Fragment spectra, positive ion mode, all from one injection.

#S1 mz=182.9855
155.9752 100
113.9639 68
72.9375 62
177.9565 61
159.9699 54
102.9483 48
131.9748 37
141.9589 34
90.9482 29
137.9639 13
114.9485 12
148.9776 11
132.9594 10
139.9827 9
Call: Reads as inorganic or metal-containing ion. Confidence 0.80. Observed at 2 s.

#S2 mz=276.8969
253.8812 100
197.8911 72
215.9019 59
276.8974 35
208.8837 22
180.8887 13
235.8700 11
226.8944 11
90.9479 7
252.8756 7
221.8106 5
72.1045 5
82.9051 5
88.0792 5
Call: Reads as inorganic or metal-containing ion. Confidence 0.80. Observed at 3 s.

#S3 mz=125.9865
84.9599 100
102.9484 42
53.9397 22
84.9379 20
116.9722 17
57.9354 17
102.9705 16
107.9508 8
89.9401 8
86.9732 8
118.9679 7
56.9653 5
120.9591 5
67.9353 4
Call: Reads as inorganic or metal-containing ion. Confidence 0.80. Observed at 3 s.

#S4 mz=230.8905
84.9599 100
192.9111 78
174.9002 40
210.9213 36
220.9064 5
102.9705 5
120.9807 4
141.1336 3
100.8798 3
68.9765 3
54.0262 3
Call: Reads as inorganic or metal-containing ion. Confidence 0.80. Observed at 3 s.

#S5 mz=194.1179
194.1178 100 C11H16NO2+ precursor
135.0442 51 C8H7O2+ (loss of C3H9N)
58.0657 18 C3H8N+
188.9248 7
136.0477 2
107.0492 2
170.9140 1
Call: Tentatively (4-carboxyphenyl)methyl-trimethylazanium, C[N+](C)(C)Cc1ccc(C(=O)O)cc1 (C11H16NO2, [M]+). Confidence 0.57. Observed at 4 s.
Structure candidates for C11H16NO2 [M]+, most likely first: (4-carboxyphenyl)methyl-trimethylazanium, C[N+](C)(C)Cc1ccc(C(=O)O)cc1: 57%; (3-carboxyphenyl)methyl-trimethylazanium, C[N+](C)(C)Cc1cccc(C(=O)O)c1: 6%; not listed: 37%

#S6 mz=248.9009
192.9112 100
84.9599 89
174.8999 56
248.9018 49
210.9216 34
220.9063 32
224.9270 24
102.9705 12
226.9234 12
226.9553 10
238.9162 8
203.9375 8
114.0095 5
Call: Reads as inorganic or metal-containing ion. Confidence 0.80. Observed at 4 s.

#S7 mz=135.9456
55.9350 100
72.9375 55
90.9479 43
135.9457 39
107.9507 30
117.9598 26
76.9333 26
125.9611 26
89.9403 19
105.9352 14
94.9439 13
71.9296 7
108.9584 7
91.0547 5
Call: Reads as inorganic or metal-containing ion. Confidence 0.80. Observed at 4 s.

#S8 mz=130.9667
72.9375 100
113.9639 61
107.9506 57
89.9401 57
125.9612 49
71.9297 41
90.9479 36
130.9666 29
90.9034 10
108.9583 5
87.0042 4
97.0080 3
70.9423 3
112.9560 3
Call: Reads as inorganic or metal-containing ion. Confidence 0.80. Observed at 4 s.

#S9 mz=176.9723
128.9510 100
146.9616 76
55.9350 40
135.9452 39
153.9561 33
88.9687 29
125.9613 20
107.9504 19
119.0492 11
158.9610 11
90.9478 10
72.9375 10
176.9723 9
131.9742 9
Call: Reads as inorganic or metal-containing ion. Confidence 0.80. Observed at 5 s.

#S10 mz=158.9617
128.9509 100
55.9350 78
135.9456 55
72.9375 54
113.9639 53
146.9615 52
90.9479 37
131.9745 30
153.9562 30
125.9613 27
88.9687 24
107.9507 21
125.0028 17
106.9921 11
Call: Reads as inorganic or metal-containing ion. Confidence 0.80. Observed at 5 s.

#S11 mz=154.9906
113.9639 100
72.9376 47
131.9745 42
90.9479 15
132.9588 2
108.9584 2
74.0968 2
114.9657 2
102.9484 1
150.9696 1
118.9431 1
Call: Reads as inorganic or metal-containing ion. Confidence 0.80. Observed at 5 s.

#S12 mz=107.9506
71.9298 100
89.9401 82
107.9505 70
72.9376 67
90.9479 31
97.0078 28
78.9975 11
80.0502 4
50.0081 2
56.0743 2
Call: Reads as inorganic or metal-containing ion. Confidence 0.80. Observed at 6 s.

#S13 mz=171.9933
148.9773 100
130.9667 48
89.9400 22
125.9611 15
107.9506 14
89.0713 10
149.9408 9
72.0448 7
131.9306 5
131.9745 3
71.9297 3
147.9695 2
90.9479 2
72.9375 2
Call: Reads as inorganic or metal-containing ion. Confidence 0.80. Observed at 7 s.

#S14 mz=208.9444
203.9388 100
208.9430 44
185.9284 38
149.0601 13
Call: Reads as inorganic or metal-containing ion. Confidence 0.80. Observed at 7 s.

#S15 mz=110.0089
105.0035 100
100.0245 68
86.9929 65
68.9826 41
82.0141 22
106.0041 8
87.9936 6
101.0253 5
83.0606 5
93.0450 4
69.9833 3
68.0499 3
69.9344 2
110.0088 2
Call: Reads as magnesium adduct ion (MgC3H4NO2+). Confidence 0.96. Observed at 13 s.

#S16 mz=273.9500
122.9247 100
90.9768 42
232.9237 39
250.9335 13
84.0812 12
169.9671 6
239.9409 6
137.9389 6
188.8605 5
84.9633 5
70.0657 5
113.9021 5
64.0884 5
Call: Reads as inorganic or metal-containing ion. Confidence 0.80. Observed at 13 s.

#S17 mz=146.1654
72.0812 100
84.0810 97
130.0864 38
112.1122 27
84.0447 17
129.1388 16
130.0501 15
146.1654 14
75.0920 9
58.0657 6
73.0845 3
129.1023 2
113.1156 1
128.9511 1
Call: [M+H]+ of C7H19N3, probably spermidine, NCCCCNCCCN. Some main peaks are unassigned, so the spectrum may be mixed. Observed at 14 s.

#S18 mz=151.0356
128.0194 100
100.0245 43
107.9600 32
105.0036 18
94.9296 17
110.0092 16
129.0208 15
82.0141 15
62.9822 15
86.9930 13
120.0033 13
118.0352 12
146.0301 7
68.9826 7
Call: Reads as magnesium adduct ion (MgC5H7N2O2+). This scan alone may not settle the call. Confidence 0.77. Observed at 14 s.

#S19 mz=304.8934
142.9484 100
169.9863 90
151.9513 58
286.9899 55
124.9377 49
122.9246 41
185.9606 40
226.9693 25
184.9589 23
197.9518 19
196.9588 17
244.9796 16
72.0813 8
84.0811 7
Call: Reads as inorganic or metal-containing ion. Confidence 0.80. Observed at 14 s.

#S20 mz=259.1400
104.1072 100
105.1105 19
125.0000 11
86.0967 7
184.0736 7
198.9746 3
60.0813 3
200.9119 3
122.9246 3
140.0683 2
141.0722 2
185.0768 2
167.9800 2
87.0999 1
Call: Fragments with one fitting formula: 104.1072 C5H14NO+, 86.0967 C5H12N+. Observed at 15 s.

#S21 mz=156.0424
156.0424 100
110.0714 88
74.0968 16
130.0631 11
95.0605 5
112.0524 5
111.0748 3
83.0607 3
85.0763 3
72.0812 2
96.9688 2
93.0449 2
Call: Reads as inorganic or metal-containing ion. This scan alone may not settle the call. Confidence 0.78. Observed at 15 s.

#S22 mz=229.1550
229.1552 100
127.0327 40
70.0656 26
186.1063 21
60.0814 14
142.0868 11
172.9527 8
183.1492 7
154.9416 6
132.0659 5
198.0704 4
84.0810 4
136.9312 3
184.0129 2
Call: Ion formula C11H21N2O3+; adduct and structure open. This scan alone may not settle the call. Observed at 16 s.

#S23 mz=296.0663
104.1072 100 C5H14NO+ choline
296.0663 33 C8H20KNO6P+ precursor
236.9930 30 C5H11KO6P+ (loss of C3H9N)
86.0967 15 C5H12N+
105.1105 3
169.9861 2
Call: [M+K]+ of C8H20NO6P, probably Glycero-3-phosphocholine, C[N+](C)(C)CCOP(=O)([O-])OCC(O)CO. Likely class: Glycerophospholipids. Confidence 0.87. Observed at 16 s.
Structure candidates for C8H20NO6P [M+K]+, most likely first: Glycero-3-phosphocholine, C[N+](C)(C)CCOP(=O)([O-])OCC(O)CO: 87%; not listed: 13%

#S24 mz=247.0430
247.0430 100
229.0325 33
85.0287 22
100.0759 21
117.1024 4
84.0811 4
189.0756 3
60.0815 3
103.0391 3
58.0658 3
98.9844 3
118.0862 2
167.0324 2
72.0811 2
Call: Formula candidates: C5H15N2O5S2+ 0.20. Mass differences fit H2O to 229.0325. Fragments with one fitting formula: 103.0391 C4H7O3+, 85.0287 C4H5O2+. Observed at 17 s.

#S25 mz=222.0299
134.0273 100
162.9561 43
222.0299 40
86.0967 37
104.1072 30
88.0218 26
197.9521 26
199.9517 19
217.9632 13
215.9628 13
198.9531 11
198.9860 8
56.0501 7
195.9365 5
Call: Tentative composition C5H14KNO4P+. Some main peaks are unassigned, so the spectrum may be mixed. Observed at 17 s.

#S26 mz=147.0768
84.0447 100 C4H6NO+ (loss of CH5NO2)
130.0502 54 C5H8NO3+ (loss of NH3)
84.0811 50
72.0813 34 C4H10N+ (loss of CHNO3)
102.0552 21 C4H8NO2+ (loss of CH3NO)
130.0866 19
112.1123 9
87.0443 8 C4H7O2+ (loss of CH4N2O)
129.1389 5
60.0814 4
128.9510 3
73.0845 3
101.0712 3
75.0921 3
Call: [M+H]+ of C5H10N2O3, probably Glutamine, NC(=O)CCC(N)C(=O)O. Likely class: Carboxylic acids and derivatives. Confidence 0.87. Observed at 18 s.
Structure candidates for C5H10N2O3 [M+H]+, most likely first: Glutamine, NC(=O)CCC(N)C(=O)O: 87%; not listed: 13%

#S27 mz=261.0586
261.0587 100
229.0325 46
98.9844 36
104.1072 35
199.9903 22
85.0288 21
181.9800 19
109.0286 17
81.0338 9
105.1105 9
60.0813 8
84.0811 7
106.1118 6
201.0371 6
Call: Mass differences fit CH4O to 229.0325, C2H4O2 to 201.0371. Fragments with one fitting formula: 109.0286 C6H5O2+, 85.0288 C4H5O2+, 81.0338 C5H5O+, 60.0813 C3H10N+. Observed at 18 s.

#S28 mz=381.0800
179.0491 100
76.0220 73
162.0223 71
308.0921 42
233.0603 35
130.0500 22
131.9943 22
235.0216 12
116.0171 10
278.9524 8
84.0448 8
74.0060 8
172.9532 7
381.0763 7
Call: Reads as inorganic or metal-containing ion. This scan alone may not settle the call. Confidence 0.78. Observed at 19 s.

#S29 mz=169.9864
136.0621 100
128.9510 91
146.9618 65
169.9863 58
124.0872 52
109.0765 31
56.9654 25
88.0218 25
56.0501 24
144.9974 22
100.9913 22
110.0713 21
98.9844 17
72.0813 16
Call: Reads as inorganic or metal-containing ion. This scan alone may not settle the call. Confidence 0.78. Observed at 19 s.

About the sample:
Sample origin: Mus musculus
Mass spectrometer: Q Exactive
Extract: methanol-water (1:1)
Sex: female
Material: ovary
Method: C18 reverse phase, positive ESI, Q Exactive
Title: ABX 3D Mouse Plates 17-21
Tags: Antibiotics, mouse models
